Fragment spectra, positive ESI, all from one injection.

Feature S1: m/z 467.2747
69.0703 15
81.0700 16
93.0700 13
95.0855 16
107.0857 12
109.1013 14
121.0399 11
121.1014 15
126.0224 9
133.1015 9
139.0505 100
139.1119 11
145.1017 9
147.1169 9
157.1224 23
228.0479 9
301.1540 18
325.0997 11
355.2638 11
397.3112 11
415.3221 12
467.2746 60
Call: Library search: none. Candidate ion formulas, none certain: C24H39N2O7+, score 0.21. Low-mass fragments fit 147.1169 C11H15+, 145.1017 C11H13+, 133.1015 C10H13+, 121.1014 C9H13+, 109.1013 C8H13+, 107.0857 C8H11+, 95.0855 C7H11+, 93.0700 C7H9+, 81.0700 C6H9+, 69.0703 C5H9+. tR 3.8 min.

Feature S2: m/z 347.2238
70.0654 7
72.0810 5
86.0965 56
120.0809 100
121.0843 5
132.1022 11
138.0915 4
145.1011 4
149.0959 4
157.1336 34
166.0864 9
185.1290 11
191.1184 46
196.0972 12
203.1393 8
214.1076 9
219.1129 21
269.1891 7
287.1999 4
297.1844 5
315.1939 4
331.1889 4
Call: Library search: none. No formula scored well. Low-mass fragments fit 132.1022 C6H14NO2+, 120.0809 C8H10N+, 86.0965 C5H12N+, 72.0810 C4H10N+, 70.0654 C4H8N+. tR 2.6 min.

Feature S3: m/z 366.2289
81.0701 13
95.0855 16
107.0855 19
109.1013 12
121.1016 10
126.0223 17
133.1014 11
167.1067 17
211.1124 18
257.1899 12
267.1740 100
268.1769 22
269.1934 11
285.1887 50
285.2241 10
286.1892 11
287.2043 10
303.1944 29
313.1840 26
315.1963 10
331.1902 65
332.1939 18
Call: Ion C20H32NO5+, likely [M+NH4]+ of C20H28O5; structure open. This scan alone may not settle the call. tR 3.5 min.
Annotated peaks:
- 81.0701: C6H9+
- 95.0855: C7H11+
- 107.0855: C8H11+
- 109.1013: C8H13+
- 121.1016: C9H13+
- 133.1014: C10H13+
- 167.1067: C10H15O2+
- 257.1899: C18H25O+
- 267.1740: C19H23O+ (loss of CH9NO4)
- 303.1944: C19H27O3+ (loss of CH5NO2)
- 331.1902: C20H27O4+ (loss of H2O + NH3)

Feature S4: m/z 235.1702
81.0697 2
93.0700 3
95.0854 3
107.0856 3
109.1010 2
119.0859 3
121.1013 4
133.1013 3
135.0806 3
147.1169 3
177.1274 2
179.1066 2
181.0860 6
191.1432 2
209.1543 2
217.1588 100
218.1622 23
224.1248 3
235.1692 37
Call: [M+H]+ of C15H22O2; a weak lead is Valerenic acid, CC(=CC1CCC(C)C2CCC(C)=C12)C(=O)O or something close to it. tR 4.1 min.
Annotated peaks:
- 121.1013: C9H13+
- 217.1588: C15H21O+ (loss of H2O)
- 235.1692: precursor
Chance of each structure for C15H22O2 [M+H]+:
- Valerenic acid, CC(=CC1CCC(C)C2CCC(C)=C12)C(=O)O, p=0.37
- something else, p=0.63

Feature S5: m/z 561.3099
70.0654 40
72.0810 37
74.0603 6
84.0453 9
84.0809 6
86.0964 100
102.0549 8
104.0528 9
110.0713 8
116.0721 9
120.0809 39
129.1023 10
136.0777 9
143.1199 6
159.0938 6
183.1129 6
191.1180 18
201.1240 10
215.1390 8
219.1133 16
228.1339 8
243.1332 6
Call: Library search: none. No formula scored well. Low-mass fragments fit 120.0809 C8H10N+, 102.0549 C4H8NO2+, 86.0964 C5H12N+, 84.0809 C5H10N+, 84.0453 C4H6NO+, 74.0603 C3H8NO+, 72.0810 C4H10N+, 70.0654 C4H8N+. tR 2.5 min.

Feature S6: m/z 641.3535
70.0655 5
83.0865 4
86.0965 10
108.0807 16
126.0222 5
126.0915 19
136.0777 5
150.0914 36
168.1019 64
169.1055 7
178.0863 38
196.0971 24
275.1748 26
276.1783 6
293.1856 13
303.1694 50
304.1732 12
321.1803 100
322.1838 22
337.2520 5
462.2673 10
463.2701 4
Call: Ion formula probably C34H49N4O8+. Another ion of the same compound would help confirm this. tR 3.2 min.
Annotated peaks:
- 70.0655: C4H8N+
- 83.0865: C6H11+
- 86.0965: C5H12N+
- 108.0807: C7H10N+
- 126.0915: C7H12NO+
- 150.0914: C9H12NO+
- 168.1019: C9H14NO2+
- 178.0863: C10H12NO2+
- 196.0971: C10H14NO3+
- 275.1748: C16H23N2O2+
- 293.1856: C16H25N2O3+
- 303.1694: C17H23N2O3+
- 321.1803: C17H25N2O4+
- 337.2520: C24H33O+

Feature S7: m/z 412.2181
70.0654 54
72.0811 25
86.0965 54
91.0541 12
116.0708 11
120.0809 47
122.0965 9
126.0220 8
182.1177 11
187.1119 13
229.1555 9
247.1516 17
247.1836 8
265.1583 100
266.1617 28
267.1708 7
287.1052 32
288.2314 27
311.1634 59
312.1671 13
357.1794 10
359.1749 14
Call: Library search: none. No formula scored well. Low-mass fragments fit 122.0965 C8H12N+, 120.0809 C8H10N+, 116.0708 C5H10NO2+, 91.0541 C7H7+, 86.0965 C5H12N+, 72.0811 C4H10N+, 70.0654 C4H8N+. tR 2.8 min.

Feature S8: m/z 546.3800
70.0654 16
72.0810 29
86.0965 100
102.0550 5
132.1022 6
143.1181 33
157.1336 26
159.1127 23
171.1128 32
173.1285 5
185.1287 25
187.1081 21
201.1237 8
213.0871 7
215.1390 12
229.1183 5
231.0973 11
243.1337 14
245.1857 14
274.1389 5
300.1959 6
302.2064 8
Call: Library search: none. No formula scored well. Low-mass fragments fit 132.1022 C6H14NO2+, 86.0965 C5H12N+, 72.0810 C4H10N+, 70.0654 C4H8N+. tR 1.9 min.

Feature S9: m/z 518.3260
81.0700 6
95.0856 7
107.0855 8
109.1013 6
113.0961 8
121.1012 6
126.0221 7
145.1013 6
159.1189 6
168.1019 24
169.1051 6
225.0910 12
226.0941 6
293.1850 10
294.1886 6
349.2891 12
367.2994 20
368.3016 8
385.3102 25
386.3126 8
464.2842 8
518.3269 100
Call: Ion formula probably C30H48NO4S+. This scan alone may not settle the call. tR 4.5 min.
Annotated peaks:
- 81.0700: C6H9+
- 95.0856: C7H11+
- 107.0855: C8H11+
- 109.1013: C8H13+
- 113.0961: C7H13O+
- 121.1012: C9H13+
- 126.0221: C2H8NO3S+
- 145.1013: C11H13+
- 168.1019: C9H14NO2+
- 225.0910: C15H13O2+
- 294.1886: C17H28NOS+
- 349.2891: C26H37+
- 367.2994: C26H39O+
- 385.3102: C26H41O2+
- 464.2842: C26H42NO4S+ (loss of C4H6)
- 518.3269: precursor

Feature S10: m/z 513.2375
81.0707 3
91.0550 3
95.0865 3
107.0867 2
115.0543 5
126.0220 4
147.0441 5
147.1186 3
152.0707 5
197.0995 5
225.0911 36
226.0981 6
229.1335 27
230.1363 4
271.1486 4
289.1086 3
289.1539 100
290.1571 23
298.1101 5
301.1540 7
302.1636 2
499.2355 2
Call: Ion formula probably C24H43KO7P+. Another ion of the same compound would help confirm this. tR 4.9 min.

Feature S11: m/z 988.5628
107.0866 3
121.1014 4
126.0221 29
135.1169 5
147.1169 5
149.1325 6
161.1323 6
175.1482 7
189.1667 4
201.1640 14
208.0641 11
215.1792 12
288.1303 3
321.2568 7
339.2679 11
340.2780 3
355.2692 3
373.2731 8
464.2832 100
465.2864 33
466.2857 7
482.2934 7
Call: Ion formula probably C53H82NO16+. tR 4.4 min.
Annotated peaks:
- 135.1169: C10H15+
- 147.1169: C11H15+
- 149.1325: C11H17+
- 161.1323: C12H17+
- 175.1482: C13H19+
- 201.1640: C15H21+
- 215.1792: C16H23+
- 321.2568: C24H33+
- 339.2679: C24H35O+
- 373.2731: C24H37O3+
- 464.2832: C22H42NO9+

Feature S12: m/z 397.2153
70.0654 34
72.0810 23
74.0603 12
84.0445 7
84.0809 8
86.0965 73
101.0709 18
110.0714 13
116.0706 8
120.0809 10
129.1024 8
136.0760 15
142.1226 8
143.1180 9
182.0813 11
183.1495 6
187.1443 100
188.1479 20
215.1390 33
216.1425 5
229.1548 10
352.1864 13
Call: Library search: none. Candidate ion formulas, none certain: C20H33N2O4S+, score 0.33. Low-mass fragments fit 136.0760 C8H10NO+, 120.0809 C8H10N+, 116.0706 C5H10NO2+, 101.0709 C4H9N2O+, 86.0965 C5H12N+, 84.0809 C5H10N+, 84.0445 C4H6NO+, 74.0603 C3H8NO+, 72.0810 C4H10N+, 70.0654 C4H8N+. tR 1.9 min.

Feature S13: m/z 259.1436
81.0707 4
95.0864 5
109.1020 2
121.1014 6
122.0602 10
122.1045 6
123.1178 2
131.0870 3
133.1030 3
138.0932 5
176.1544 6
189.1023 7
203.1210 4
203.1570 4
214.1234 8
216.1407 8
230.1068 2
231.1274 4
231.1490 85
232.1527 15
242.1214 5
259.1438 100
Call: Ion formula probably C15H19N2O2+. The call may need more than this one scan. tR 3.8 min.
Annotated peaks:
- 81.0707: C6H9+
- 95.0864: C7H11+
- 121.1014: C9H13+
- 122.0602: C7H8NO+
- 189.1023: C11H13N2O+ (loss of C4H6O)
- 214.1234: C14H16NO+ (loss of CH3NO)
- 231.1490: C14H19N2O+ (loss of CO)
- 259.1438: precursor

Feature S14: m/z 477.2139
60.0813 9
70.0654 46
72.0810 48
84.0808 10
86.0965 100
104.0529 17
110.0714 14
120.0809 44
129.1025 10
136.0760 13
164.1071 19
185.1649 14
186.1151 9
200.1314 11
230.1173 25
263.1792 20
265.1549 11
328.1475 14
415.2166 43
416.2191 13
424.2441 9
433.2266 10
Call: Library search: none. Candidate ion formulas, none certain: C23H30FN4O6+, score 0.10. Losses from the precursor: CO2 to 433.2266. Low-mass fragments fit 136.0760 C8H10NO+, 120.0809 C8H10N+, 86.0965 C5H12N+, 84.0808 C5H10N+, 72.0810 C4H10N+, 70.0654 C4H8N+, 60.0813 C3H10N+. tR 2.4 min.

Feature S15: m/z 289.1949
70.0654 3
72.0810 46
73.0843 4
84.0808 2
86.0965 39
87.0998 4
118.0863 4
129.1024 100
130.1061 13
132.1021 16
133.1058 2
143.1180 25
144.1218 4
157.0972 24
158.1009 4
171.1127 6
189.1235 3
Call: Ion C13H26N3O4+, likely [M+H]+ of C13H25N3O4; structure open. The selected precursor is its M+1 isotope peak. tR 1.9 min.

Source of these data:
Sample origin: Mus musculus
Acquired on: Q-Exactive
Preparation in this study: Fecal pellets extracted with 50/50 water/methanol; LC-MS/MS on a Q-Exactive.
Sample metadata: genotype: LDLR knockout; latitude and longitude as deposited: 32.84 N, 117.26 W; material: feces; time: collection 2; cage: 8; setting: On counter; extract: 50/50 water/methanol; treatment: room air control; dose: 6 weeks; medium: high-fat diet
Study: Mouse Fecal Metabolites
